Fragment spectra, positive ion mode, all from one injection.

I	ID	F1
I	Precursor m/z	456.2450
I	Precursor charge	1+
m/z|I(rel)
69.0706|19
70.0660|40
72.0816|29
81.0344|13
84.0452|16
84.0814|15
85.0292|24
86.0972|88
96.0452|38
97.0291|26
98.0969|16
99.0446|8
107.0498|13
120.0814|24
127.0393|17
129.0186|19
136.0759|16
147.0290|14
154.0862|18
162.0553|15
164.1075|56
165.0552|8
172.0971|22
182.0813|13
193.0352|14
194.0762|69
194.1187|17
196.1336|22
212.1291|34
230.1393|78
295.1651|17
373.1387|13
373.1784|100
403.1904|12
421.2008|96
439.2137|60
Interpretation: Low-mass fragments fit 164.1075 C10H14NO+, 136.0759 C8H10NO+, 129.0186 C5H5O4+, 127.0393 C6H7O3+, 120.0814 C8H10N+, 107.0498 C7H7O+, 99.0446 C5H7O2+, 98.0969 C6H12N+, 97.0291 C5H5O2+, 96.0452 C5H6NO+, 86.0972 C5H12N+, 85.0292 C4H5O2+, 84.0814 C5H10N+, 84.0452 C4H6NO+, 81.0344 C5H5O+, 72.0816 C4H10N+, 69.0706 C5H9+. Often a marker: 136.0759 (tyrosine immonium), 120.0814 (phenylalanine immonium), 86.0972 (leucine or isoleucine immonium); isomers are possible. RT 5.1 min.

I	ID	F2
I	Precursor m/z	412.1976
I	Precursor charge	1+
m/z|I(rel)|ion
56.0503|1|
69.0342|1|
84.0815|100|C5H10N+
85.0291|2|
85.0848|5|
107.0498|5|C7H7O+
124.0764|2|
126.0920|1|
142.0869|1|
144.1024|16|C7H14NO2+
177.0551|3|
251.0922|2|
270.1349|2|
288.1453|8|C13H22NO6+
289.1492|1|
412.1981|45|precursor
Interpretation: C20H30NO8+; most likely C20H29NO8 as [M+H]+. No structure assigned. Confidence 0.85. RT 5.1 min.

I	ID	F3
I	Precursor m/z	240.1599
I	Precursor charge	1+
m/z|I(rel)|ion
58.0662|1|
59.0739|1|
60.0817|5|C3H10N+
69.0343|1|
81.0343|1|
86.0971|1|
89.0605|1|
91.0550|1|
93.0374|8|
95.0500|1|
96.0816|2|
97.0291|1|
98.0608|1|
101.0239|1|
102.0921|2|
104.1076|2|
107.0500|2|
119.0496|1|
122.0368|1|
127.0397|4|C6H7O3+
137.0602|71|C8H9O2+
138.0636|8|
151.0399|2|
151.0758|9|C9H11O2+ loss of C4H11NO
152.0804|1|
168.1024|4|C9H14NO2+ loss of C4H8O
178.0870|1|
181.0856|2|
195.1147|1|
222.0768|1|
222.1123|1|
223.0976|2|
223.1115|1|
223.1463|1|
225.1367|2|
240.1601|100|precursor
Interpretation: Ion formula probably C13H22NO3+. Confidence 0.79. RT 5.1 min.

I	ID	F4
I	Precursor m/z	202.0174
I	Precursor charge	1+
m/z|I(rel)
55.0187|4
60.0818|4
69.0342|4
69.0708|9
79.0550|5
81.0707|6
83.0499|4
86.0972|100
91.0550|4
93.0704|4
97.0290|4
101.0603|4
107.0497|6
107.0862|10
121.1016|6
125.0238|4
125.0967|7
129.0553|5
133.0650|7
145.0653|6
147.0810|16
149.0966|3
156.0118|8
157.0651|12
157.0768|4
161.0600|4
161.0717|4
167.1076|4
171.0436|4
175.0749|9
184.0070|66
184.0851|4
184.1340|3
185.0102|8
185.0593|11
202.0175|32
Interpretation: Losses from the precursor: H2O to 184.0070. Low-mass fragments fit 107.0497 C7H7O+, 79.0550 C6H7+. RT 5.2 min.

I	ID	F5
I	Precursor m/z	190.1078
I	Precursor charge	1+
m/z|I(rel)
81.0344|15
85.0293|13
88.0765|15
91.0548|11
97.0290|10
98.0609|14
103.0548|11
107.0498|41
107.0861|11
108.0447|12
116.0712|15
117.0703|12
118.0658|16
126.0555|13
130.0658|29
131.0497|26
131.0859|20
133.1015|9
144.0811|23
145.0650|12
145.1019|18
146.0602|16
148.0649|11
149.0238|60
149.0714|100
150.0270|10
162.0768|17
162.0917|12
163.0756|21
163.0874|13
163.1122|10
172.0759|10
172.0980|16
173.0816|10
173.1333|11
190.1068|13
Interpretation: Ion formula probably C8H16NO4+. Much of the strong signal is not assigned to this ion. RT 5.2 min.

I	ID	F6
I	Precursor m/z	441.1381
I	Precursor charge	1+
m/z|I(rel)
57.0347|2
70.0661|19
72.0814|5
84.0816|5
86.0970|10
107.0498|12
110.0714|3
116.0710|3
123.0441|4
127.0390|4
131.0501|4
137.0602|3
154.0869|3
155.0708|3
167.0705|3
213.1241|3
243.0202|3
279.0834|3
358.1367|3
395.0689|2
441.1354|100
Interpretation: Low-mass fragments fit 155.0708 C8H11O3+, 154.0869 C8H12NO2+, 116.0710 C5H10NO2+, 107.0498 C7H7O+, 86.0970 C5H12N+, 84.0816 C5H10N+, 72.0814 C4H10N+. Often a marker: 86.0970 (leucine or isoleucine immonium), 84.0816 (lysine or pipecolate immonium); isomers are possible. RT 5.2 min.

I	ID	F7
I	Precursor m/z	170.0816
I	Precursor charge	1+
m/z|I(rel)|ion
55.0551|9|C4H7+
67.0550|6|C5H7+
69.0343|8|C4H5O+
71.0498|6|C4H7O+ loss of C4H5NO2
72.0452|93|C3H6NO+ loss of C5H6O2
79.0549|6|C6H7+ loss of C2H5NO3
81.0706|8|C6H9+ loss of C2H3NO3
83.0498|9|C5H7O+ loss of C3H5NO2
83.0863|30|C6H11+ loss of C2HNO3
84.0451|9|C4H6NO+ loss of C4H6O2
84.0816|7|C5H10N+ loss of C3H2O3
87.0447|8|C4H7O2+ loss of C4H5NO
89.0717|100|
93.0705|11|C7H9+ loss of CH3NO3
96.0813|10|C6H10N+ loss of C2H2O3
97.0655|7|C6H9O+ loss of C2H3NO2
100.0765|7|C5H10NO+ loss of C3H2O2
107.0863|7|
110.0607|10|C6H8NO+ loss of C2H4O2
111.0448|17|C6H7O2+ loss of C2H5NO
111.0556|12|
111.0811|6|C7H11O+ loss of CHNO2
124.0763|43|C7H10NO+ loss of CH2O2
125.0602|24|C7H9O2+ loss of CH3NO
128.0712|84|C6H10NO2+ loss of C2H2O
129.0749|8|
134.0605|25|C8H8NO+ loss of 2 H2O
139.0395|13|C7H7O3+ loss of CH5N
152.0349|43|
152.0711|87|C8H10NO2+ loss of H2O
153.0385|27|
153.0548|12|C8H9O3+ loss of NH3
153.0662|11|
153.0750|7|
153.1026|6|
170.0816|68|precursor
Interpretation: Composition C8H12NO3+; not identified further. Confidence 0.98. RT 5.2 min.

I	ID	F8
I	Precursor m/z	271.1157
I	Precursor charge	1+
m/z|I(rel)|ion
55.0549|1|
79.0546|1|
81.0341|3|C5H5O+
81.0705|1|
87.0449|4|C4H7O2+
91.0545|1|
98.0609|5|
99.0446|1|
100.0763|1|
107.0498|49|C7H7O+
109.0286|1|
109.0655|1|
121.0653|1|
126.0558|1|
127.0393|2|C6H7O3+
129.0556|1|
136.0759|1|
137.0603|5|C8H9O2+
143.0706|1|
149.0600|2|C9H9O2+
151.0867|1|
158.0605|4|
163.0758|3|C10H11O2+
165.0547|1|
166.0868|31|
183.0666|1|
186.0917|7|
189.1030|2|
198.1137|4|
201.0374|12|C6H10NaO6+ loss of C5H10
203.0533|5|C6H12NaO6+ loss of C5H8
207.0656|2|
225.1238|1|
253.1199|1|
254.1030|3|
271.1158|100|precursor
Interpretation: Ion formula probably C11H20NaO6+. Confidence 0.65. RT 5.2 min.

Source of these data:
Organism or sample type: Cyrtopodium glutiniferum
MS platform: Q Exactive Plus
Preparation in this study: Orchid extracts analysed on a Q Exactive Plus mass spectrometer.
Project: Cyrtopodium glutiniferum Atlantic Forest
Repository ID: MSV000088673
